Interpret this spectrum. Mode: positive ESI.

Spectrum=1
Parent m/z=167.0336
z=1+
67.018 [12][C4H3O+]  68.997 [2][C3HO2+ (loss of C5H6O2)]  83.049 [1][C5H7O+ (loss of C3O3)]
84.960 [13]  102.970 [4]  107.086 [2]
111.044 [6][C6H7O2+ (loss of C2O2)]  121.101 [1]  123.044 [1][C7H7O2+ (loss of CO2)]
124.087 [1]  139.039 [2][C7H7O3+ (loss of CO)]  141.054 [1]
143.967 [1]  145.014 [1]  167.034 [100][precursor]
$$$$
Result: Best ion formula, uncertain: C8H7O4+. Estimated probability 0.77. RT = 5.0 min

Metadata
Organism or sample type: Mus musculus
Mass spectrometer: Q Exactive
Preparation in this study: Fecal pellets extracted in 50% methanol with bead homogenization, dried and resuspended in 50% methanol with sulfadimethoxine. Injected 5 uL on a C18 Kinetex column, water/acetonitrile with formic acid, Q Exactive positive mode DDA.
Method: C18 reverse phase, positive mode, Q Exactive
Social defeat: SD
Treatment: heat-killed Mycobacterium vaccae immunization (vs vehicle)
Material: feces
Latitude and longitude as deposited: 40.10 N, 107.25 W
Setting: chronic disruption of rhythms
Time: day -1
Strain: C57BL/6N
Dataset: ONR Primary - Stool
